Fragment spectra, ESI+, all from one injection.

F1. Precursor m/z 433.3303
53.003 : 2
57.071 : 67 [C4H9+]
71.086 : 100 [C5H11+]
85.102 : 78 [C6H13+]
99.117 : 3
127.148 : 4
141.163 : 4
149.023 : 88 [C8H5O3+]
167.034 : 4 [C8H7O4+]
307.190 : 3
433.329 : 2 [precursor]
Interpretation: Likely formula C27H44O4 ([M+H]+, ion C27H45O4+). Class: Benzene and substituted derivatives. Confidence 0.92. Eluted at 3126 s.
Chance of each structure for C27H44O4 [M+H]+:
CC(C)CCCCCCCOC(=O)c1ccccc1C(=O)OCCCCCCC(C)C (14%)
2-O-decyl 1-O-nonyl benzene-1,2-dicarboxylate, CCCCCCCCCCOC(=O)c1ccccc1C(=O)OCCCCCCCCC (9%)
something else (77%)

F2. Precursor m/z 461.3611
53.003 : 5 [C3HO+]
57.071 : 92 [C4H9+]
71.086 : 82 [C5H11+]
85.102 : 81 [C6H13+]
88.014 : 3
99.117 : 10 [C7H15+]
141.164 : 7 [C10H21+]
149.023 : 100 [C8H5O3+]
416.080 : 2
Interpretation: [M+H]+ of C29H48O4; a weak lead is CC(C)CCCCCCCCOC(=O)c1ccccc1C(=O)OCCCCCCCC(C)C or something close to it. Class: Benzene and substituted derivatives. Confidence 0.51. Eluted at 3130 s.
Chance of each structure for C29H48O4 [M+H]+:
CC(C)CCCCCCCCOC(=O)c1ccccc1C(=O)OCCCCCCCC(C)C (16%)
1-O-decyl 2-O-undecyl benzene-1,2-dicarboxylate, CCCCCCCCCCCOC(=O)c1ccccc1C(=O)OCCCCCCCCCC (8%)
CC(C)CCCCCCCCCCOC(=O)c1ccccc1C(=O)OCCCCCC(C)C (5%)
1-O-decyl 2-O-(9-methyldecyl) benzene-1,2-dicarboxylate, CCCCCCCCCCOC(=O)c1ccccc1C(=O)OCCCCCCCCC(C)C (4%)
2-O-(8-methylnonyl) 1-O-undecyl benzene-1,2-dicarboxylate, CCCCCCCCCCCOC(=O)c1ccccc1C(=O)OCCCCCCCC(C)C (3%)
something else (64%)

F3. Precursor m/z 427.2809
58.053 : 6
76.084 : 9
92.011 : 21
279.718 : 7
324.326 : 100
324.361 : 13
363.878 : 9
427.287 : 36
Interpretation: The ion is C25H40NaO4+. Another ion of the same compound would help confirm this. Much of the strong signal is not assigned to this ion. Eluted at 3142 s.

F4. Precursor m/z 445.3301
55.055 : 5 [C4H7+]
57.071 : 25 [C4H9+]
71.086 : 29 [C5H11+]
83.086 : 52 [C6H11+]
85.102 : 20 [C6H13+]
149.023 : 100 [C8H5O3+]
210.088 : 5
214.984 : 7
238.227 : 5
319.018 : 6
Interpretation: Likely formula C28H44O4 ([M+H]+, ion C28H45O4+). Confidence 0.85. Eluted at 3146 s.

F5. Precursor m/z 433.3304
53.003 : 2
57.071 : 65 [C4H9+]
71.086 : 100 [C5H11+]
85.102 : 76 [C6H13+]
99.117 : 4 [C7H15+]
127.148 : 4
141.163 : 3
149.023 : 90 [C8H5O3+]
167.034 : 3
Interpretation: Likely formula C27H44O4 ([M+H]+, ion C27H45O4+). Class: Benzene and substituted derivatives. Confidence 0.92. Eluted at 3148 s.
Chance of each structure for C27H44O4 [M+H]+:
CC(C)CCCCCCCOC(=O)c1ccccc1C(=O)OCCCCCCC(C)C (14%)
2-O-decyl 1-O-nonyl benzene-1,2-dicarboxylate, CCCCCCCCCCOC(=O)c1ccccc1C(=O)OCCCCCCCCC (9%)
something else (77%)

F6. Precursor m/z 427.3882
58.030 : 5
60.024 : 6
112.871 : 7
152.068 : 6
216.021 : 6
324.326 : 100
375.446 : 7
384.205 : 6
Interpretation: Ion formula probably C25H51N2O3+. Eluted at 3150 s.

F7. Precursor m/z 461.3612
53.003 : 3
57.071 : 100 [C4H9+]
71.086 : 84 [C5H11+]
82.955 : 2
85.102 : 92 [C6H13+]
99.117 : 7 [C7H15+]
149.023 : 96 [C8H5O3+]
294.172 : 3
406.336 : 3
Interpretation: [M+H]+ of C29H48O4; a weak lead is CC(C)CCCCCCCCOC(=O)c1ccccc1C(=O)OCCCCCCCC(C)C or something close to it. Class: Benzene and substituted derivatives. Confidence 0.51. Eluted at 3152 s.
Chance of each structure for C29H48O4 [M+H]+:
CC(C)CCCCCCCCOC(=O)c1ccccc1C(=O)OCCCCCCCC(C)C (16%)
1-O-decyl 2-O-undecyl benzene-1,2-dicarboxylate, CCCCCCCCCCCOC(=O)c1ccccc1C(=O)OCCCCCCCCCC (8%)
CC(C)CCCCCCCCCCOC(=O)c1ccccc1C(=O)OCCCCCC(C)C (5%)
1-O-decyl 2-O-(9-methyldecyl) benzene-1,2-dicarboxylate, CCCCCCCCCCOC(=O)c1ccccc1C(=O)OCCCCCCCCC(C)C (4%)
2-O-(8-methylnonyl) 1-O-undecyl benzene-1,2-dicarboxylate, CCCCCCCCCCCOC(=O)c1ccccc1C(=O)OCCCCCCCC(C)C (3%)
something else (64%)

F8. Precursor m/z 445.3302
55.055 : 5 [C4H7+]
57.071 : 25 [C4H9+]
69.071 : 4
71.086 : 30 [C5H11+]
81.071 : 7 [C6H9+]
83.086 : 43 [C6H11+]
85.102 : 23 [C6H13+]
97.102 : 5 [C7H13+]
119.092 : 3
139.148 : 9 [C10H19+]
149.023 : 100 [C8H5O3+]
167.034 : 10 [C8H7O4+]
214.984 : 5
219.989 : 5
300.017 : 5
307.188 : 6
Interpretation: Likely formula C28H44O4 ([M+H]+, ion C28H45O4+). Confidence 0.86. Eluted at 3158 s.

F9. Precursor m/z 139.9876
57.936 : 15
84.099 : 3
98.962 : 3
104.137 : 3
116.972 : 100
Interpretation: Likely inorganic or metal-containing ion. Confidence 0.80. Eluted at 3158 s.

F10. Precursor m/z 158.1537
57.071 : 13 [C4H9+ (loss of C5H11NO)]
102.092 : 22 [C5H12NO+ (loss of C4H8)]
136.105 : 8
158.154 : 100 [precursor]
Interpretation: Likely formula C9H19NO ([M+H]+, ion C9H20NO+). A better scan would help confirm this. Confidence 0.85. Eluted at 3160 s.
Chance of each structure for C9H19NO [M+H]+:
N,N-dibutylformamide, CCCCN(C=O)CCCC (31%)
N-tert-butyl-2,2-dimethylpropanamide, CC(C)(C)NC(=O)C(C)(C)C (3%)
something else (66%)

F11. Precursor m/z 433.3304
53.003 : 3
57.071 : 64 [C4H9+]
71.086 : 100 [C5H11+]
85.102 : 70 [C6H13+]
99.117 : 4
127.148 : 4
141.163 : 4
149.023 : 94 [C8H5O3+]
167.034 : 4
Interpretation: Likely formula C27H44O4 ([M+H]+, ion C27H45O4+). Class: Benzene and substituted derivatives. Confidence 0.92. Eluted at 3160 s.
Chance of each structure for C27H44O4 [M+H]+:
CC(C)CCCCCCCOC(=O)c1ccccc1C(=O)OCCCCCCC(C)C (14%)
2-O-decyl 1-O-nonyl benzene-1,2-dicarboxylate, CCCCCCCCCCOC(=O)c1ccccc1C(=O)OCCCCCCCCC (9%)
something else (77%)

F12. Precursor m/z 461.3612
53.003 : 4
57.071 : 86 [C4H9+]
71.086 : 89 [C5H11+]
85.102 : 86 [C6H13+]
99.117 : 11 [C7H15+]
117.081 : 2
141.164 : 3
149.023 : 100 [C8H5O3+]
167.033 : 6
274.961 : 2
322.968 : 2
446.027 : 2
Interpretation: [M+H]+ of C29H48O4; a weak lead is CC(C)CCCCCCCCOC(=O)c1ccccc1C(=O)OCCCCCCCC(C)C or something close to it. Class: Benzene and substituted derivatives. Confidence 0.51. Eluted at 3164 s.
Chance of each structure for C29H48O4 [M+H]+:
CC(C)CCCCCCCCOC(=O)c1ccccc1C(=O)OCCCCCCCC(C)C (16%)
1-O-decyl 2-O-undecyl benzene-1,2-dicarboxylate, CCCCCCCCCCCOC(=O)c1ccccc1C(=O)OCCCCCCCCCC (8%)
CC(C)CCCCCCCCCCOC(=O)c1ccccc1C(=O)OCCCCCC(C)C (5%)
1-O-decyl 2-O-(9-methyldecyl) benzene-1,2-dicarboxylate, CCCCCCCCCCOC(=O)c1ccccc1C(=O)OCCCCCCCCC(C)C (4%)
2-O-(8-methylnonyl) 1-O-undecyl benzene-1,2-dicarboxylate, CCCCCCCCCCCOC(=O)c1ccccc1C(=O)OCCCCCCCC(C)C (3%)
something else (64%)

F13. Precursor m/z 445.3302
55.055 : 9 [C4H7+]
57.071 : 33 [C4H9+]
69.071 : 8 [C5H9+]
71.039 : 3
71.086 : 27 [C5H11+]
81.071 : 5 [C6H9+]
83.086 : 53 [C6H11+]
85.102 : 29 [C6H13+]
92.009 : 4
92.014 : 4
97.101 : 4 [C7H13+]
99.118 : 4 [C7H15+]
139.148 : 9 [C10H19+]
149.023 : 100 [C8H5O3+]
167.034 : 5 [C8H7O4+]
343.345 : 3
Interpretation: Likely formula C28H44O4 ([M+H]+, ion C28H45O4+). Confidence 0.86. Eluted at 3168 s.

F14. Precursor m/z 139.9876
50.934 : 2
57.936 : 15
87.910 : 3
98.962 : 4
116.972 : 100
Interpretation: Likely inorganic or metal-containing ion. Confidence 0.80. Eluted at 3171 s.

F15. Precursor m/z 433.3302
53.003 : 4
57.071 : 66 [C4H9+]
71.086 : 100 [C5H11+]
85.102 : 73 [C6H13+]
99.117 : 3
127.148 : 4
141.163 : 3
149.023 : 100 [C8H5O3+]
167.034 : 3
Interpretation: Likely formula C27H44O4 ([M+H]+, ion C27H45O4+). Class: Benzene and substituted derivatives. Confidence 0.92. Eluted at 3181 s.
Chance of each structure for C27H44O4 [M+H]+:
CC(C)CCCCCCCOC(=O)c1ccccc1C(=O)OCCCCCCC(C)C (14%)
2-O-decyl 1-O-nonyl benzene-1,2-dicarboxylate, CCCCCCCCCCOC(=O)c1ccccc1C(=O)OCCCCCCCCC (9%)
something else (77%)

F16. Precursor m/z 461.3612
50.021 : 2
53.003 : 5 [C3HO+]
53.970 : 2
57.071 : 100 [C4H9+]
71.086 : 86 [C5H11+]
85.102 : 84 [C6H13+]
88.073 : 2
92.014 : 3
99.117 : 8 [C7H15+]
141.164 : 4 [C10H21+]
149.023 : 94 [C8H5O3+]
289.177 : 4
335.294 : 3
377.198 : 3
435.365 : 3
Interpretation: [M+H]+ of C29H48O4; a weak lead is CC(C)CCCCCCCCOC(=O)c1ccccc1C(=O)OCCCCCCCC(C)C or something close to it. Class: Benzene and substituted derivatives. Confidence 0.51. Eluted at 3186 s.
Chance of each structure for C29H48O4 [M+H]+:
CC(C)CCCCCCCCOC(=O)c1ccccc1C(=O)OCCCCCCCC(C)C (16%)
1-O-decyl 2-O-undecyl benzene-1,2-dicarboxylate, CCCCCCCCCCCOC(=O)c1ccccc1C(=O)OCCCCCCCCCC (8%)
CC(C)CCCCCCCCCCOC(=O)c1ccccc1C(=O)OCCCCCC(C)C (5%)
1-O-decyl 2-O-(9-methyldecyl) benzene-1,2-dicarboxylate, CCCCCCCCCCOC(=O)c1ccccc1C(=O)OCCCCCCCCC(C)C (4%)
2-O-(8-methylnonyl) 1-O-undecyl benzene-1,2-dicarboxylate, CCCCCCCCCCCOC(=O)c1ccccc1C(=O)OCCCCCCCC(C)C (3%)
something else (64%)

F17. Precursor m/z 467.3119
92.011 : 18
161.201 : 7
266.734 : 7
276.096 : 7
319.807 : 7
329.173 : 16 [C18H26NaO4+ (loss of C10H18)]
394.284 : 7 [C25H39NaO2+•]
467.313 : 100 [precursor]
Interpretation: Likely formula C28H44O4 ([M+Na]+, ion C28H44NaO4+). Another ion of the same compound would help confirm this. Confidence 0.80. Eluted at 3190 s.

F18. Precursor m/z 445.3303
55.055 : 13 [C4H7+]
57.071 : 41 [C4H9+]
69.071 : 10 [C5H9+]
71.086 : 37 [C5H11+]
83.086 : 66 [C6H11+]
85.102 : 37 [C6H13+]
92.013 : 6
97.102 : 7 [C7H13+]
99.117 : 4 [C7H15+]
139.148 : 12 [C10H19+]
149.023 : 100 [C8H5O3+]
167.033 : 4
213.970 : 5
214.985 : 6
232.995 : 4
283.193 : 4
Interpretation: Likely formula C28H44O4 ([M+H]+, ion C28H45O4+). Confidence 0.86. Eluted at 3191 s.

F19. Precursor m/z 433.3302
53.003 : 3
57.071 : 60 [C4H9+]
71.086 : 95 [C5H11+]
85.102 : 71 [C6H13+]
99.117 : 4
127.148 : 4 [C9H19+]
141.164 : 4 [C10H21+]
149.023 : 100 [C8H5O3+]
167.034 : 3
Interpretation: Likely formula C27H44O4 ([M+H]+, ion C27H45O4+). Class: Benzene and substituted derivatives. Confidence 0.92. Eluted at 3192 s.
Chance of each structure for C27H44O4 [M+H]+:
CC(C)CCCCCCCOC(=O)c1ccccc1C(=O)OCCCCCCC(C)C (14%)
2-O-decyl 1-O-nonyl benzene-1,2-dicarboxylate, CCCCCCCCCCOC(=O)c1ccccc1C(=O)OCCCCCCCCC (9%)
something else (77%)

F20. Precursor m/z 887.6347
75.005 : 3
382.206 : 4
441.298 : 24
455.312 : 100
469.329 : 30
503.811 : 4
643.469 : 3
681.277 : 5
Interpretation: The ion is C54H88NaO8+. Another ion of the same compound would help confirm this. Eluted at 3193 s.

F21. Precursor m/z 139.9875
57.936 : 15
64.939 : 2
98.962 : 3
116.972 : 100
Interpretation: Likely inorganic or metal-containing ion. Confidence 0.80. Eluted at 3197 s.

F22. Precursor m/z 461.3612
53.003 : 3
56.926 : 2
57.071 : 88 [C4H9+]
68.022 : 3
71.086 : 86 [C5H11+]
85.102 : 98 [C6H13+]
99.117 : 12 [C7H15+]
141.163 : 5 [C10H21+]
149.023 : 100 [C8H5O3+]
167.034 : 3
307.191 : 5 [C18H27O4+ (loss of C11H22)]
396.025 : 3
Interpretation: [M+H]+ of C29H48O4; a weak lead is CC(C)CCCCCCCCOC(=O)c1ccccc1C(=O)OCCCCCCCC(C)C or something close to it. Class: Benzene and substituted derivatives. Confidence 0.51. Eluted at 3197 s.
Chance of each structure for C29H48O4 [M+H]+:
CC(C)CCCCCCCCOC(=O)c1ccccc1C(=O)OCCCCCCCC(C)C (16%)
1-O-decyl 2-O-undecyl benzene-1,2-dicarboxylate, CCCCCCCCCCCOC(=O)c1ccccc1C(=O)OCCCCCCCCCC (8%)
CC(C)CCCCCCCCCCOC(=O)c1ccccc1C(=O)OCCCCCC(C)C (5%)
1-O-decyl 2-O-(9-methyldecyl) benzene-1,2-dicarboxylate, CCCCCCCCCCOC(=O)c1ccccc1C(=O)OCCCCCCCCC(C)C (4%)
2-O-(8-methylnonyl) 1-O-undecyl benzene-1,2-dicarboxylate, CCCCCCCCCCCOC(=O)c1ccccc1C(=O)OCCCCCCCC(C)C (3%)
something else (64%)

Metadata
Acquired on: Q Exactive
Method: iterative inclusion list acquisition
Material: sewage sludge
Data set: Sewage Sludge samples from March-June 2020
